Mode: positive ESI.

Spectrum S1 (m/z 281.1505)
MAJOR:
136.0759 [C8H10NO+ (C6H11NO3 lost)] / 120.0810 [C8H10N+ (C6H11NO4 lost)]
MODERATE:
281.1504 [C14H21N2O4+ (precursor)] / 182.0815 [C9H12NO3+ (C5H9NO lost)] / 165.0550 [C9H9O3+ (C5H12N2O lost)] / 133.0763 [C8H9N2+ (C6H12O4 lost)] / 129.1025 [C6H13N2O+ (C8H8O3 lost)]
MINOR:
168.1134 / 86.0967 [C5H12N+ (C9H9NO4 lost)] / 84.0811 [C5H10N+ (C9H11NO4 lost)]
Result: Likely formula C14H20N2O4 ([M+H]+, ion C14H21N2O4+). Likely class: Carboxylic acids and derivatives. (p = 0.94). Retention time: 0.7 min.
Candidates for C14H20N2O4 [M+H]+, with the chance of each: Val-Tyr, CC(C)C(N)C(=O)NC(Cc1ccc(O)cc1)C(=O)O 0.13 | 2-(5-aminopentanoylamino)-3-(4-hydroxyphenyl)propanoic acid, NCCCCC(=O)NC(Cc1ccc(O)cc1)C(=O)O 0.09 | Tyrosyl-Valine, CC(C)C(NC(=O)C(N)Cc1ccc(O)cc1)C(=O)O 0.06 | none of these 0.72

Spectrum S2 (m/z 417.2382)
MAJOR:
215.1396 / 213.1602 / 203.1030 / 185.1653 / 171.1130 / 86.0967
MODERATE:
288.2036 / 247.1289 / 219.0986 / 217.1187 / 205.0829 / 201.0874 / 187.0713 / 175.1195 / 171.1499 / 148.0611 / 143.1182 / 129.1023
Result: Candidate ion formulas, none certain: C23H33N2O5+ (95% of fragment height). Low-mass fragments fit 171.1499 C9H19N2O+, 143.1182 C7H15N2O+, 86.0967 C5H12N+. Retention time: 0.8 min.

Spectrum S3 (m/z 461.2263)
MAJOR:
242.1122 / 86.0966 [C5H12N+]
MODERATE:
259.0942 [C10H15N2O6+] / 243.1344 [C11H19N2O4+] / 242.1860 [C12H24N3O2+] / 241.0828 [C10H13N2O5+] / 219.0984 [C8H15N2O5+] / 215.1391 [C10H19N2O3+] / 201.1236 [C9H17N2O3+] / 201.0870 [C8H13N2O4+] / 185.1288 [C9H17N2O2+] / 183.0746 / 157.1342 [C8H17N2O+] / 148.0606 [C5H10NO4+] / 129.1020 [C6H13N2O+] / 102.0551 [C4H8NO2+] / 84.0810 [C5H10N+] / 84.0446 [C4H6NO+]
Result: Likely formula C19H32N4O9 ([M+H]+, ion C19H33N4O9+). Likely class: Polypeptides. This scan alone may not settle the call. (p = 0.90). Retention time: 0.7 min.

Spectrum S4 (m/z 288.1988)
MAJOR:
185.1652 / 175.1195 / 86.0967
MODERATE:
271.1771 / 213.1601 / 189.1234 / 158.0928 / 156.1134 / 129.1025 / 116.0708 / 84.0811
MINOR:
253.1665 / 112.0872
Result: Low-mass fragments fit 116.0708 C5H10NO2+, 86.0967 C5H12N+, 84.0811 C5H10N+. Retention time: 0.9 min.

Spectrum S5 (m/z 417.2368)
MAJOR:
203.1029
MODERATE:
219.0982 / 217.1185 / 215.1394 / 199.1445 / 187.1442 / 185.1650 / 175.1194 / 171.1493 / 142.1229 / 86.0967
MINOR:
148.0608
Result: Candidate ion formulas, none certain: C23H33N2O5+ (95% of fragment height). Low-mass fragments fit 86.0967 C5H12N+. Retention time: 0.7 min.

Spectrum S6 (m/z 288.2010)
MAJOR:
288.2036 [C12H26N5O3+ (precursor)] / 185.1652 [C10H21N2O+ (C2H5N3O2 lost)] / 175.1195 [C6H15N4O2+ (C6H11NO lost)] / 86.0967 [C5H12N+]
MODERATE:
271.1769 [C12H23N4O3+ (NH3 lost)] / 213.1601 [C11H21N2O2+ (CH5N3O lost)] / 189.1238 [C8H17N2O3+ (C4H9N3 lost)] / 158.0926 [C6H12N3O2+ (C6H14N2O lost)] / 156.1135 [C7H14N3O+ (C5H12N2O2 lost)] / 129.1025 [C6H13N2O+ (C6H13N3O2 lost)] / 116.0707 [C5H10NO2+ (C7H16N4O lost)] / 84.0810 [C5H10N+]
MINOR:
253.1666 [C12H21N4O2+ (H2O + NH3 lost)]
Result: Likely isoleucylarginine, CCC(C)C(N)C(=O)NC(CCCN=C(N)N)C(=O)O or a close isomer (C12H25N5O3, [M+H]+). Likely class: Carboxylic acids and derivatives. (p = 0.77). Retention time: 0.8 min.
Candidates for C12H25N5O3 [M+H]+, with the chance of each: LR dipeptide, CC(C)CC(N)C(=O)NC(CCCN=C(N)N)C(=O)O 0.24 | isoleucylarginine, CCC(C)C(N)C(=O)NC(CCCN=C(N)N)C(=O)O 0.13 | none of these 0.63

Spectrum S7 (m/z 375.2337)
MAJOR:
375.2367 [C15H31N6O5+ (precursor)] / 129.1024 [C6H13N2O+] / 86.0967 [C5H12N+] / 84.0811 [C5H10N+]
MODERATE:
247.1105 / 228.1364 / 225.1722 [C11H21N4O+ (C4H10N2O4 lost)] / 205.0826 / 201.1238 [C9H17N2O3+ (C6H14N4O2 lost)] / 200.1395 [C9H18N3O2+ (C6H13N3O3 lost)] / 185.1646 [C10H21N2O+ (C5H10N4O4 lost)] / 183.1139 [C9H15N2O2+ (C6H16N4O3 lost)] / 171.1136 [C8H15N2O2+] / 148.0612 / 147.1132 [C6H15N2O2+] / 143.1182 [C7H15N2O+] / 112.0871 [C5H10N3+] / 84.0447 [C4H6NO+]
Result: Ion formula probably C15H31N6O5+. This scan alone may not settle the call. (p = 0.60). Retention time: 0.8 min.

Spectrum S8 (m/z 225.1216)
MAJOR:
225.1216 [C9H18N2NaO3+ (precursor)]
MODERATE:
154.0841 [C6H13NNaO2+ (C3H5NO lost)] / 129.1028 [C6H13N2O+ (C3H5NaO2 lost)] / 120.0808 [C8H10N+ (CH8NNaO3 lost)] / 112.0370 [C3H7NNaO2+ (C6H11NO lost)] / 86.0968 [C5H12N+ (C4H6NNaO3 lost)] / 84.0810 [C5H10N+ (C4H8NNaO3 lost)]
MINOR:
220.0497 / 197.1286 / 164.1072 / 163.1214 [C8H16N2Na+ (CH2O3 lost)] / 136.0759 [C8H10NO+ (CH8NNaO2 lost)] / 122.0877 / 121.0847 / 112.0760 [C6H10NO+ (C3H8NNaO2 lost)] / 110.0714 / 109.8984 / 84.0447 [C4H6NO+ (C5H12NNaO2 lost)]
Result: Likely formula C9H18N2O3 ([M+Na]+, ion C9H18N2NaO3+). Likely class: Carboxylic acids and derivatives. (p = 0.82). Retention time: 0.9 min.
Candidates for C9H18N2O3 [M+Na]+, with the chance of each: Ala-Leu, CC(C)CC(NC(=O)C(C)N)C(=O)O 0.23 | Leu-ala, CC(C)CC(N)C(=O)NC(C)C(=O)O 0.11 | Ala-Ile, CCC(C)C(NC(=O)C(C)N)C(=O)O 0.09 | H-ile-ala-oh, CCC(C)C(N)C(=O)NC(C)C(=O)O 0.08 | none of these 0.49

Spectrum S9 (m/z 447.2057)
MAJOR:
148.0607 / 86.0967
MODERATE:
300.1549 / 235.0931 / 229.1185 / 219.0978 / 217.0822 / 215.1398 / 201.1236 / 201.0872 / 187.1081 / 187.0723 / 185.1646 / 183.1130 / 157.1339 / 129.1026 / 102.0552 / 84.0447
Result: Low-mass fragments fit 157.1339 C8H17N2O+, 129.1026 C6H13N2O+, 102.0552 C4H8NO2+, 86.0967 C5H12N+, 84.0447 C4H6NO+. Retention time: 0.7 min.

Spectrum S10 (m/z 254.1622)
MAJOR:
254.1617 [C11H20N5O2+ (precursor)] / 195.1131 [C10H15N2O2+ (CH5N3 lost)]
MODERATE:
194.1290 [C10H16N3O+ (CH4N2O lost)] / 167.1181 [C9H15N2O+ (C2H5N3O lost)]
MINOR:
237.1347 [C11H17N4O2+ (NH3 lost)]
Result: Tentatively Verpacamide A, NC(N)=NCCCC1NC(=O)C2CCCN2C1=O or a related isomer (C11H19N5O2, [M+H]+). (p = 0.59). Retention time: 0.7 min.
Candidates for C11H19N5O2 [M+H]+, with the chance of each: Verpacamide A, NC(N)=NCCCC1NC(=O)C2CCCN2C1=O 0.59 | none of these 0.41

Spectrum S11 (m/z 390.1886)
MAJOR:
243.1341 [C11H19N2O4+ (C5H9NO4 lost)] / 215.1395 [C10H19N2O3+ (C6H9NO5 lost)] / 197.1291 [C10H17N2O2+ (C6H11NO6 lost)] / 148.0606 [C5H10NO4+] / 86.0967 [C5H12N+]
MODERATE:
259.0929 [C10H15N2O6+ (C6H13NO2 lost)] / 241.0826 [C10H13N2O5+ (C6H15NO3 lost)] / 225.1234 [C11H17N2O3+ (C5H11NO5 lost)] / 141.0661 [C6H9N2O2+] / 130.1060 / 130.0500 [C5H8NO3+] / 129.1024 [C6H13N2O+] / 129.0663 [C5H9N2O2+] / 102.0552 [C4H8NO2+] / 84.0812 [C5H10N+] / 84.0447 [C4H6NO+]
MINOR:
170.1180 [C9H16NO2+] / 87.1001
Result: Tentatively Leu-Glu-Glu, CC(C)CC(N)C(=O)NC(CCC(=O)O)C(=O)NC(CCC(=O)O)C(=O)O or a related isomer (C16H27N3O8, [M+H]+). Likely class: Polypeptides. (p = 0.52). Retention time: 0.8 min.
Candidates for C16H27N3O8 [M+H]+, with the chance of each: Leu-Glu-Glu, CC(C)CC(N)C(=O)NC(CCC(=O)O)C(=O)NC(CCC(=O)O)C(=O)O 0.40 | Ile-Glu-Glu, CCC(C)C(N)C(=O)NC(CCC(=O)O)C(=O)NC(CCC(=O)O)C(=O)O 0.06 | none of these 0.54

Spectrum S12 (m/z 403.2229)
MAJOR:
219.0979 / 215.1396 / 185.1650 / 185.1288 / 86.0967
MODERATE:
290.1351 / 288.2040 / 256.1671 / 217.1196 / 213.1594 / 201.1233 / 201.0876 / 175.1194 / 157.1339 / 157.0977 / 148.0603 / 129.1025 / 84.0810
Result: Candidate ion formulas, none certain: C22H31N2O5+ (88% of fragment height). Low-mass fragments fit 157.1339 C8H17N2O+, 86.0967 C5H12N+, 84.0810 C5H10N+. Retention time: 0.8 min.

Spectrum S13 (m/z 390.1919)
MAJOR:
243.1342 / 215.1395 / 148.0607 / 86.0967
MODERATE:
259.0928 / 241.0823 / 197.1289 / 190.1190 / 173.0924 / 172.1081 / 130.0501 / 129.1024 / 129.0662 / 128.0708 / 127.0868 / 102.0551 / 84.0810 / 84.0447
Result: Low-mass fragments fit 173.0924 C7H13N2O3+, 172.1081 C7H14N3O2+, 130.0501 C5H8NO3+, 129.0662 C5H9N2O2+, 102.0551 C4H8NO2+, 86.0967 C5H12N+, 84.0810 C5H10N+, 84.0447 C4H6NO+. Retention time: 0.6 min.

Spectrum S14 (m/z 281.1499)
MAJOR:
182.0815 [C9H12NO3+ (C5H9NO lost)] / 136.0759 [C8H10NO+ (C6H11NO3 lost)] / 120.0810 [C8H10N+ (C6H11NO4 lost)]
MODERATE:
281.1501 [C14H21N2O4+ (precursor)] / 165.0550 [C9H9O3+ (C5H12N2O lost)] / 119.0494 [C8H7O+ (C6H14N2O3 lost)] / 84.0810 [C5H10N+ (C9H11NO4 lost)]
MINOR:
235.1449 [C13H19N2O2+ (CH2O2 lost)] / 129.1022 [C6H13N2O+ (C8H8O3 lost)] / 91.0545 [C7H7+ (C7H14N2O4 lost)]
Result: Likely formula C14H20N2O4 ([M+H]+, ion C14H21N2O4+). Likely class: Carboxylic acids and derivatives. (p = 0.99). Retention time: 0.8 min.
Candidates for C14H20N2O4 [M+H]+, with the chance of each: Val-Tyr, CC(C)C(N)C(=O)NC(Cc1ccc(O)cc1)C(=O)O 0.13 | 2-(5-aminopentanoylamino)-3-(4-hydroxyphenyl)propanoic acid, NCCCCC(=O)NC(Cc1ccc(O)cc1)C(=O)O 0.09 | Tyrosyl-Valine, CC(C)C(NC(=O)C(N)Cc1ccc(O)cc1)C(=O)O 0.06 | none of these 0.72

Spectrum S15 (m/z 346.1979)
MAJOR:
213.1600 [C11H21N2O2+ (C4H7NO4 lost)] / 185.1652 [C10H21N2O+ (C5H7NO5 lost)] / 86.0967 [C5H12N+]
MODERATE:
233.1135 [C9H17N2O5+ (C6H11NO lost)]
MINOR:
247.1286 [C10H19N2O5+ (C5H9NO lost)]
Result: Likely formula C15H27N3O6 ([M+H]+, ion C15H28N3O6+). Likely class: Polypeptides. (p = 1.00). Retention time: 0.8 min.
Candidates for C15H27N3O6 [M+H]+, with the chance of each: Leu-Val-Asp, CC(C)CC(N)C(=O)NC(C(=O)NC(CC(=O)O)C(=O)O)C(C)C 0.30 | Ile-Val-Asp, CCC(C)C(N)C(=O)NC(C(=O)NC(CC(=O)O)C(=O)O)C(C)C 0.10 | none of these 0.60

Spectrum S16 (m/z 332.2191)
MAJOR:
185.1652 [C10H21N2O+ (C5H9NO4 lost)] / 86.0967 [C5H12N+]
MODERATE:
243.1346 [C11H19N2O4+ (C4H11NO lost)] / 215.1396 [C10H19N2O3+ (C5H11NO2 lost)] / 213.1602 [C11H21N2O2+ (C4H9NO3 lost)] / 201.0874 [C8H13N2O4+ (C7H17NO lost)] / 197.1286 [C10H17N2O2+ (C5H13NO3 lost)] / 157.1339 [C8H17N2O+ (C7H13NO4 lost)] / 149.0600 [C9H9O2+ (C6H21N3O3 lost)] / 102.0552 [C4H8NO2+] / 90.0552 [C3H8NO2+]
Result: Tentatively Leu-Val-Thr, CC(C)CC(N)C(=O)NC(C(=O)NC(C(=O)O)C(C)O)C(C)C or a related isomer (C15H29N3O5, [M+H]+). Likely class: Polypeptides. (p = 0.50). Retention time: 0.9 min.
Candidates for C15H29N3O5 [M+H]+, with the chance of each: Leu-Val-Thr, CC(C)CC(N)C(=O)NC(C(=O)NC(C(=O)O)C(C)O)C(C)C 0.09 | Val-Leu-Thr, CC(C)CC(NC(=O)C(N)C(C)C)C(=O)NC(C(=O)O)C(C)O 0.05 | Ile-Val-Thr, CCC(C)C(N)C(=O)NC(C(=O)NC(C(=O)O)C(C)O)C(C)C 0.04 | none of these 0.82

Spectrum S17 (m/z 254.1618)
MAJOR:
254.1616 [C11H20N5O2+ (precursor)] / 195.1131 [C10H15N2O2+ (CH5N3 lost)]
MODERATE:
237.1350 [C11H17N4O2+ (NH3 lost)] / 194.1291 [C10H16N3O+ (CH4N2O lost)] / 167.1182 [C9H15N2O+ (C2H5N3O lost)] / 121.0843
Result: Tentatively Verpacamide A, NC(N)=NCCCC1NC(=O)C2CCCN2C1=O or a related isomer (C11H19N5O2, [M+H]+). Likely class: Carboxylic acids and derivatives. (p = 0.60). Retention time: 0.6 min.
Candidates for C11H19N5O2 [M+H]+, with the chance of each: Verpacamide A, NC(N)=NCCCC1NC(=O)C2CCCN2C1=O 0.60 | none of these 0.40

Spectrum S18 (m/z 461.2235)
MAJOR:
242.1116 / 86.0967 [C5H12N+]
MODERATE:
261.1448 [C11H21N2O5+] / 259.0938 [C10H15N2O6+] / 247.1293 [C10H19N2O5+] / 242.1874 [C12H24N3O2+] / 219.0980 [C8H15N2O5+] / 215.1399 [C10H19N2O3+] / 215.1035 [C9H15N2O4+] / 201.0880 [C8H13N2O4+] / 187.1078 [C8H15N2O3+] / 185.1653 [C10H21N2O+] / 183.0748 / 157.1335 [C8H17N2O+] / 148.0606 [C5H10NO4+] / 130.0500 [C5H8NO3+] / 129.1024 [C6H13N2O+] / 102.0552 [C4H8NO2+]
Result: Ion formula probably C19H33N4O9+. (p = 0.68). Retention time: 0.9 min.

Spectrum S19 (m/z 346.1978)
MAJOR:
213.1602 [C11H21N2O2+ (C4H7NO4 lost)] / 185.1652 [C10H21N2O+ (C5H7NO5 lost)] / 86.0967 [C5H12N+]
MODERATE:
247.1292 [C10H19N2O5+ (C5H9NO lost)] / 233.1133 [C9H17N2O5+ (C6H11NO lost)]
Result: Likely formula C15H27N3O6 ([M+H]+, ion C15H28N3O6+). (p = 1.00). Retention time: 0.8 min.
Candidates for C15H27N3O6 [M+H]+, with the chance of each: Leu-Val-Asp, CC(C)CC(N)C(=O)NC(C(=O)NC(CC(=O)O)C(=O)O)C(C)C 0.30 | Ile-Val-Asp, CCC(C)C(N)C(=O)NC(C(=O)NC(CC(=O)O)C(=O)O)C(C)C 0.10 | none of these 0.60

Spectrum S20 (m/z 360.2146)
MAJOR:
213.1601 [C11H21N2O2+ (C5H9NO4 lost)] / 185.1651 [C10H21N2O+ (C6H9NO5 lost)] / 86.0967 [C5H12N+]
MODERATE:
261.1452 [C11H21N2O5+ (C5H9NO lost)] / 247.1293 [C10H19N2O5+ (C6H11NO lost)] / 148.0606 [C5H10NO4+]
Result: Tentatively Ile-Val-Glu, CCC(C)C(N)C(=O)NC(C(=O)NC(CCC(=O)O)C(=O)O)C(C)C or a related isomer (C16H29N3O6, [M+H]+). Likely class: Polypeptides. (p = 0.52). Retention time: 0.8 min.
Candidates for C16H29N3O6 [M+H]+, with the chance of each: Leu-Val-Glu, CC(C)CC(N)C(=O)NC(C(=O)NC(CCC(=O)O)C(=O)O)C(C)C 0.18 | Ile-Val-Glu, CCC(C)C(N)C(=O)NC(C(=O)NC(CCC(=O)O)C(=O)O)C(C)C 0.09 | Val-Leu-Glu, CC(C)CC(NC(=O)C(N)C(C)C)C(=O)NC(CCC(=O)O)C(=O)O 0.04 | none of these 0.69

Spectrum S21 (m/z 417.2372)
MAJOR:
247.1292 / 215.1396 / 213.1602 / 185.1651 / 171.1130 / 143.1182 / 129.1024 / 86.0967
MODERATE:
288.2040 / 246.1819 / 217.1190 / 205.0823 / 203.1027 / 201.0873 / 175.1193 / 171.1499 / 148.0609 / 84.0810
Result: Low-mass fragments fit 171.1499 C9H19N2O+, 86.0967 C5H12N+, 84.0810 C5H10N+. Retention time: 0.9 min.

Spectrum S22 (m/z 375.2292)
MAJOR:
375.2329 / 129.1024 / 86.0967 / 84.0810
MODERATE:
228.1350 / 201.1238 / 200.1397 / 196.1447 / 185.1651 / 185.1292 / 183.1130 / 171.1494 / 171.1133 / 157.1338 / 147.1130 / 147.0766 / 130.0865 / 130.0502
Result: Candidate ion formulas, none certain: C21H31N2O4+ (89% of fragment height). The first would be C21H30N2O4 as [M+H]+. Assuming C21H31N2O4+: fragment formulas: 201.1238 C9H17N2O3+, 185.1651 C10H21N2O+, 185.1292 C9H17N2O2+, 183.1130 C9H15N2O2+, 171.1494 C9H19N2O+, 171.1133 C8H15N2O2+, 157.1338 C8H17N2O+, 147.1130 C6H15N2O2+, 147.0766 C5H11N2O3+, 130.0865 C6H12NO2+, 130.0502 C5H8NO3+, 129.1024 C6H13N2O+, 86.0967 C5H12N+, 84.0810 C5H10N+. Retention time: 0.6 min.

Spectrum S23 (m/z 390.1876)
MAJOR:
243.1344 [C11H19N2O4+ (C5H9NO4 lost)] / 215.1396 [C10H19N2O3+ (C6H9NO5 lost)] / 197.1289 [C10H17N2O2+ (C6H11NO6 lost)] / 148.0607 [C5H10NO4+] / 102.0552 [C4H8NO2+] / 86.0967 [C5H12N+]
MODERATE:
277.1032 [C10H17N2O7+ (C6H11NO lost)] / 259.0930 [C10H15N2O6+ (C6H13NO2 lost)] / 241.0825 [C10H13N2O5+ (C6H15NO3 lost)] / 225.1239 [C11H17N2O3+ (C5H11NO5 lost)] / 130.0501 [C5H8NO3+] / 129.1023 [C6H13N2O+] / 129.0662 [C5H9N2O2+] / 128.0707 [C6H10NO2+] / 84.0447 [C4H6NO+]
MINOR:
84.0811 [C5H10N+]
Result: Tentatively Leu-Glu-Glu, CC(C)CC(N)C(=O)NC(CCC(=O)O)C(=O)NC(CCC(=O)O)C(=O)O or a related isomer (C16H27N3O8, [M+H]+). (p = 0.52). Retention time: 0.7 min.
Candidates for C16H27N3O8 [M+H]+, with the chance of each: Leu-Glu-Glu, CC(C)CC(N)C(=O)NC(CCC(=O)O)C(=O)NC(CCC(=O)O)C(=O)O 0.40 | Ile-Glu-Glu, CCC(C)C(N)C(=O)NC(CCC(=O)O)C(=O)NC(CCC(=O)O)C(=O)O 0.06 | none of these 0.54

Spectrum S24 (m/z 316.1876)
MAJOR:
203.1030 [C8H15N2O4+ (C6H11NO lost)]
MODERATE:
316.1920 / 217.1321 / 211.1446 [C11H19N2O2+ (C3H7NO3 lost)] / 183.1496 [C10H19N2O+ (C4H7NO4 lost)] / 173.1288 [C8H17N2O2+ (C6H9NO3 lost)] / 129.1027 [C6H13N2O+ (C8H13NO4 lost)] / 116.0711 [C5H10NO2+] / 86.0967 [C5H12N+] / 84.0810 [C5H10N+]
Result: Tentatively Ile-Pro-Ser, CCC(C)C(N)C(=O)N1CCCC1C(=O)NC(CO)C(=O)O or a related isomer (C14H25N3O5, [M+H]+). Likely class: Polypeptides. (p = 0.52). Retention time: 0.9 min.
Candidates for C14H25N3O5 [M+H]+, with the chance of each: Ile-Pro-Ser, CCC(C)C(N)C(=O)N1CCCC1C(=O)NC(CO)C(=O)O 0.25 | Leu-Pro-Ser, CC(C)CC(N)C(=O)N1CCCC1C(=O)NC(CO)C(=O)O 0.20 | none of these 0.55

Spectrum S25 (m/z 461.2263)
MAJOR:
242.1117 / 86.0966 [C5H12N+]
MODERATE:
259.0927 [C10H15N2O6+] / 247.1298 [C10H19N2O5+] / 243.1353 [C11H19N2O4+] / 242.1870 [C12H24N3O2+] / 225.1605 [C12H21N2O2+] / 219.0983 [C8H15N2O5+] / 215.1395 [C10H19N2O3+] / 215.1033 [C9H15N2O4+] / 201.0878 [C8H13N2O4+] / 187.1080 [C8H15N2O3+] / 183.0747 / 157.1340 [C8H17N2O+] / 148.0608 [C5H10NO4+] / 129.1024 [C6H13N2O+] / 84.0812 [C5H10N+] / 84.0447 [C4H6NO+]
Result: Ion formula probably C19H33N4O9+. (p = 0.68). Retention time: 0.8 min.

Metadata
Source: Bacillus subtilis
Acquired on: Q Exactive
Title: Bacillus-Fungus interaction IV
Keywords: metabolomics, microbial ecology, chemical ecology
